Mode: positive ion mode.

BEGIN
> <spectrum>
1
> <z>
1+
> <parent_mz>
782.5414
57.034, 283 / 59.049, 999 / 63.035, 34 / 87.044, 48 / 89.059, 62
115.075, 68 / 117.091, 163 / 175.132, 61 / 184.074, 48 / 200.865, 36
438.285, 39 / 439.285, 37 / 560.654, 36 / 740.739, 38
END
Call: Small ions: 117.091 C6H13O2+, 115.075 C6H11O2+, 89.059 C4H9O2+, 59.049 C3H7O+, 57.034 C3H5O+. tR 258 s.

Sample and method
Source: Mus musculus
MS platform: Q Exactive
Study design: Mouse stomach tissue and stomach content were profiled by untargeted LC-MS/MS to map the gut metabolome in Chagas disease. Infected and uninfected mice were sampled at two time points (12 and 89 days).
Material: stomach tissue
Method: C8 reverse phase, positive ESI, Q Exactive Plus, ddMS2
Project: Mice GIMap Stomach Positive
